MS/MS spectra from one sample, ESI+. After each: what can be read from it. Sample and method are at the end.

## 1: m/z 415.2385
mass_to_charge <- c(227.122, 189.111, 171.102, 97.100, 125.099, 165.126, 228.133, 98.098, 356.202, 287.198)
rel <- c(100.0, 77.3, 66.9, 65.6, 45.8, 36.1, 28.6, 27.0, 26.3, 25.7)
Fragments with one fitting formula: 98.098 C6H12N+, 97.100 C7H13+. Elutes at 4.3 min.

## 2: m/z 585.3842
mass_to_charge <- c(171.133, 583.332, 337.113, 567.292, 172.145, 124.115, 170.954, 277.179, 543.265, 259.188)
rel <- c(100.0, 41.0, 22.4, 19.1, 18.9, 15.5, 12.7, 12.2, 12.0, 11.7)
Composition C28H57O12+; not identified further. A better scan would help confirm this. Much of the strong signal is not assigned to this ion. Elutes at 5.0 min.

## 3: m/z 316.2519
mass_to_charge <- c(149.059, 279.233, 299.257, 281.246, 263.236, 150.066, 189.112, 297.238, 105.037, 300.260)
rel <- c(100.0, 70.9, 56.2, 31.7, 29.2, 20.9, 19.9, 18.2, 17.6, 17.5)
No annotation. Elutes at 5.6 min.

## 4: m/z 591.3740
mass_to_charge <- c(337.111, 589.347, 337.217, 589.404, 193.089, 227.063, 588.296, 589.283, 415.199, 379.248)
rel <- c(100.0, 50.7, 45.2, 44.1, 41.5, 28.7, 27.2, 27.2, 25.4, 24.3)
Best ion formula, uncertain: C28H56NaO11+. This ion alone may not settle the call. Elutes at 5.7 min.

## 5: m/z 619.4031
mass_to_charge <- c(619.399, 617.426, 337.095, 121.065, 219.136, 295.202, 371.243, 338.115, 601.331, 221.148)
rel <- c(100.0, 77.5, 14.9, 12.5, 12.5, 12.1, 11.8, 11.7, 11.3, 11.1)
Composition C30H60NaO11+; not identified further. This ion alone may not settle the call. Elutes at 6.3 min.

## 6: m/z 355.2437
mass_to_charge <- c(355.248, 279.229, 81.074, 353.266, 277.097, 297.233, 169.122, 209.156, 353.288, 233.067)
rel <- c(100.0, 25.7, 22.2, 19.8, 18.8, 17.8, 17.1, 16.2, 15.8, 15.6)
No annotation. Elutes at 6.4 min.

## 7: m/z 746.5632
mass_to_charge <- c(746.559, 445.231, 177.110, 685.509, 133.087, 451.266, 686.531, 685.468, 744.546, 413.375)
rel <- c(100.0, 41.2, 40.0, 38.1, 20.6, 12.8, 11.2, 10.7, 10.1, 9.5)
Not annotated. Elutes at 6.8 min.

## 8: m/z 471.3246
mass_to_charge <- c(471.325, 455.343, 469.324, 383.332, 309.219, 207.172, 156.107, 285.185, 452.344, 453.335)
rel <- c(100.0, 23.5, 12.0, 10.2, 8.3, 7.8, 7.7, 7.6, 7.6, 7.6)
Best ion formula, uncertain: C24H48NaO7+. This ion alone may not settle the call. Elutes at 7.0 min.

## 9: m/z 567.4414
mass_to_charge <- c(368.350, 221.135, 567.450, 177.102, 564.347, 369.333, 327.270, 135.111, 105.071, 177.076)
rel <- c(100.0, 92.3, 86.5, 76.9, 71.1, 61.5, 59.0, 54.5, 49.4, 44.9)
Not annotated. Elutes at 7.3 min.

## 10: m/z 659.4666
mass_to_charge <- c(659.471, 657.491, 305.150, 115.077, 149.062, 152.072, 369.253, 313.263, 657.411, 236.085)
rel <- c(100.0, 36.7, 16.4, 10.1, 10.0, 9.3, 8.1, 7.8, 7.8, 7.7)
Best ion formula, uncertain: C34H68NaO10+. This ion alone may not settle the call. Elutes at 8.2 min.

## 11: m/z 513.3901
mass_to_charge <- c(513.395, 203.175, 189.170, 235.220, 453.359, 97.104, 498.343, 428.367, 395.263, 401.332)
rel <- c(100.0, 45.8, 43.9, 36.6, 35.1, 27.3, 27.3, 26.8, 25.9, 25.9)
Best ion formula, uncertain: C33H53O4+. A better scan would help confirm this. Much of the strong signal is not assigned to this ion. Elutes at 9.0 min.

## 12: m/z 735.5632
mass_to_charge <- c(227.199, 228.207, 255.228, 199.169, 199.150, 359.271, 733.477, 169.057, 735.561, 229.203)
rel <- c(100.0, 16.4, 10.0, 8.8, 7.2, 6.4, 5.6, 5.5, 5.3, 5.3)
[M+H]+ of C40H78O11; a weak lead is CCCCCCCCCCCCCCCC(=O)OCCOCCOCCOCCOCCOCCOCCOCCOC(=O)CCCCCCC or something close to it. A better scan would help confirm this. Elutes at 9.0 min.
Peaks:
- 199.150 C15H19+
- 199.169 C12H23O2+
- 227.199 C14H27O2+
- 359.271 C27H35+
- 735.561 C40H79O11+ (precursor)
Candidates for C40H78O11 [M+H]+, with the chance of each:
- CCCCCCCCCCCCCCCC(=O)OCCOCCOCCOCCOCCOCCOCCOCCOC(=O)CCCCCCC: 51%
- CCCCCCCCCCCCCCCC(=O)OCCOCCOCCOCCOCCOCCOCCOCCOC(=O)C(CC)CCCC: 8%
- something else: 41%

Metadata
Organism or sample type: Homo sapiens
Instrument: maXis
This injection: clinical group: deceased; method: reverse phase C18, positive ESI, maXis II; material: skin swab; treatment: decomposition of donor body outdoors; extract: 80% methanol
Title: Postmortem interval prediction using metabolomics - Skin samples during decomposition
